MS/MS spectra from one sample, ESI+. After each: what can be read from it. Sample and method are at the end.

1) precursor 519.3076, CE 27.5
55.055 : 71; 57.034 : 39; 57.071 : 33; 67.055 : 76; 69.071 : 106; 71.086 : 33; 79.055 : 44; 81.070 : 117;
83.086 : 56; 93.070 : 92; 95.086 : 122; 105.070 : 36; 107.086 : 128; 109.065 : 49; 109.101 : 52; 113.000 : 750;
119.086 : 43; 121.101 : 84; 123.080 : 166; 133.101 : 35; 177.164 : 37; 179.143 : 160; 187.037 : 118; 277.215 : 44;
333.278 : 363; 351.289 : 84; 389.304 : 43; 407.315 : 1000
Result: Tentative formulas, best first: C26H48O8P+ 0.85. If right, neutral C26H47O8P, [M+H]+. If C26H48O8P+: fragment formulas: 407.315 C25H43O4+, 351.289 C22H39O3+, 333.278 C22H37O2+, 277.215 C18H29O2+, 187.037 C4H12O6P+, 179.143 C12H19O+, 123.080 C8H11O+, 121.101 C9H13+, 119.086 C9H11+, 113.000 CH6O4P+, 109.101 C8H13+, 109.065 C7H9O+, 107.086 C8H11+, 95.086 C7H11+, 93.070 C7H9+, 83.086 C6H11+, 81.070 C6H9+, 79.055 C6H7+, 69.071 C5H9+, 67.055 C5H7+, 55.055 C4H7+. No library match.

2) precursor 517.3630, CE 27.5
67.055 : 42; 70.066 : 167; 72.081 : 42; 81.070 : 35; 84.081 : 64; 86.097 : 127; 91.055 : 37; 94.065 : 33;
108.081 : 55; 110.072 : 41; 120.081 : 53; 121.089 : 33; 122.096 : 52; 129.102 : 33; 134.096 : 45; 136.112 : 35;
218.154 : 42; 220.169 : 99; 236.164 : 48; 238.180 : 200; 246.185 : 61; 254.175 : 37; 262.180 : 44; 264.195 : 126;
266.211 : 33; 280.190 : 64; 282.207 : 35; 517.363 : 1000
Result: Tentative formulas, best first: C30H49N2O5+ 0.58. If C30H49N2O5+: main product ions: 282.207 C16H28NO3+, 280.190 C16H26NO3+, 266.211 C16H28NO2+, 264.195 C16H26NO2+, 262.180 C16H24NO2+, 254.175 C14H24NO3+, 246.185 C16H24NO+, 238.180 C14H24NO2+, 236.164 C14H22NO2+, 220.169 C14H22NO+, 218.154 C14H20NO+, 136.112 C9H14N+, 134.096 C9H12N+, 129.102 C6H13N2O+, 122.096 C8H12N+, 120.081 C8H10N+, 108.081 C7H10N+, 94.065 C6H8N+, 91.055 C7H7+, 86.097 C5H12N+, 84.081 C5H10N+, 81.070 C6H9+, 72.081 C4H10N+, 70.066 C4H8N+, 67.055 C5H7+. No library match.

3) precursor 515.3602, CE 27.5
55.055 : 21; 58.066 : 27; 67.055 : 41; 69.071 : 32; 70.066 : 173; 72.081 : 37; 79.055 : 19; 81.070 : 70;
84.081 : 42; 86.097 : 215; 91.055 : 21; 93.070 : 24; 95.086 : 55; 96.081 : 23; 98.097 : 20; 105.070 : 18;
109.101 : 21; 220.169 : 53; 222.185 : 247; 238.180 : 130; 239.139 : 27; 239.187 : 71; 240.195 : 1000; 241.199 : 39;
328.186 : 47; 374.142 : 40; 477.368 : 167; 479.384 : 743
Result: Neutral losses: HCl to 479.384. Fragments with one fitting formula: 95.086 C7H11+, 86.097 C5H12N+, 81.070 C6H9+, 70.066 C4H8N+. No formula scored well. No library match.

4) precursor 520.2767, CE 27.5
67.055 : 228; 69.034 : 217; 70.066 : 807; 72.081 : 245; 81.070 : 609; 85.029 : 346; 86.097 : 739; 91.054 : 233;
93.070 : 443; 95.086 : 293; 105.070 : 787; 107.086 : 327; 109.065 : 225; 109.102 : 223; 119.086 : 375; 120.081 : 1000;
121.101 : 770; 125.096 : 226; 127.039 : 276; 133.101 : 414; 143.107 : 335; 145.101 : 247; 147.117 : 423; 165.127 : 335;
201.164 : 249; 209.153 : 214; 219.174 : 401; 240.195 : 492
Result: Fragments with one fitting formula: 147.117 C11H15+, 145.101 C11H13+, 133.101 C10H13+, 125.096 C8H13O+, 121.101 C9H13+, 120.081 C8H10N+, 119.086 C9H11+, 109.102 C8H13+, 109.065 C7H9O+, 107.086 C8H11+, 105.070 C8H9+, 95.086 C7H11+, 93.070 C7H9+, 91.054 C7H7+, 86.097 C5H12N+, 85.029 C4H5O2+, 81.070 C6H9+, 72.081 C4H10N+, 70.066 C4H8N+, 69.034 C4H5O+, 67.055 C5H7+. Tentative formulas, best first: C24H42NO11+ 0.29. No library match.

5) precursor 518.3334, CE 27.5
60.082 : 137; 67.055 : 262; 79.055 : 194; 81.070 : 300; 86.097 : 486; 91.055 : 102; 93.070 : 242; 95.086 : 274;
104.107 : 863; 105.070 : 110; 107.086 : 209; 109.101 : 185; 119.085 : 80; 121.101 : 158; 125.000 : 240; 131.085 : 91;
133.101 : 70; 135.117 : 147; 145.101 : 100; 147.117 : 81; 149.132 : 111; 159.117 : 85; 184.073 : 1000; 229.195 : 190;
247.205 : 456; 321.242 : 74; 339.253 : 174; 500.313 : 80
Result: Fragments with one fitting formula: 159.117 C12H15+, 149.132 C11H17+, 147.117 C11H15+, 145.101 C11H13+, 135.117 C10H15+, 133.101 C10H13+, 131.085 C10H11+, 121.101 C9H13+, 119.085 C9H11+, 109.101 C8H13+, 107.086 C8H11+, 105.070 C8H9+, 104.107 C5H14NO+, 95.086 C7H11+, 93.070 C7H9+, 91.055 C7H7+, 86.097 C5H12N+, 81.070 C6H9+, 79.055 C6H7+, 67.055 C5H7+, 60.082 C3H10N+. No formula scored well. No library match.

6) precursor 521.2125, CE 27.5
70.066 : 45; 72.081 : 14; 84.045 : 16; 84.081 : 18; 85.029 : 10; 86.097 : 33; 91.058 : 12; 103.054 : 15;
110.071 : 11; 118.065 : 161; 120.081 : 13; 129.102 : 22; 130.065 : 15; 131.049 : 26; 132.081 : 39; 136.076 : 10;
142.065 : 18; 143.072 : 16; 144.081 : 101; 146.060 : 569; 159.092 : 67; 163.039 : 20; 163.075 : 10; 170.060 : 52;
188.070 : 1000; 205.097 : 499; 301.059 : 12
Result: Fragments with one fitting formula: 159.092 C10H11N2+, 144.081 C10H10N+, 118.065 C8H8N+. Tentative formulas, best first: C25H33N2O10+ 0.22. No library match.

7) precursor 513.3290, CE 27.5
67.055 : 7 <C5H7+>; 69.071 : 5 <C5H9+>; 70.066 : 12 <C4H8N+>; 74.066 : 5; 81.070 : 7 <C6H9+>; 83.050 : 5 <C5H7O+>; 95.086 : 6 <C7H11+>; 104.992 : 12;
196.952 : 14; 220.170 : 11 <C14H22NO+>; 238.180 : 39 <C14H24NO2+>; 240.174 : 6 <C17H22N+>; 240.195 : 26 <C14H26NO2+>; 260.162 : 92 <C14H23NNaO2+>; 276.157 : 66 <C14H23NNaO3+>; 338.961 : 27;
356.975 : 5; 358.846 : 6; 374.977 : 5; 379.988 : 8; 406.869 : 6; 477.369 : 50; 513.329 : 1000 <C28H46N2NaO5+ (precursor)>
Result: Best ion formula, uncertain: C28H46N2NaO5+. Estimated probability 0.54.

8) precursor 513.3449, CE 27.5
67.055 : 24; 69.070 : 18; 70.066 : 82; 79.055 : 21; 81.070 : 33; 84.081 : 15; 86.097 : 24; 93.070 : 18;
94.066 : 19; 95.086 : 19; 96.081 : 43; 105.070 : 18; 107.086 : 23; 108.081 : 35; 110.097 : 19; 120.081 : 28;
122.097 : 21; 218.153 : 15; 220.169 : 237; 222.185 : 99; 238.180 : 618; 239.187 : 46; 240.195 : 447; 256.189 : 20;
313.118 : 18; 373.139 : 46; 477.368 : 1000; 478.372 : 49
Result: Neutral losses: HCl to 477.368. Fragments with one fitting formula: 70.066 C4H8N+. No formula scored well. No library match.

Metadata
Species named by the depositors: Carica papaya
MS platform: Q Exactive
Project: Reference metabolome of Carica papaya, several tissues, redundant spectra removed
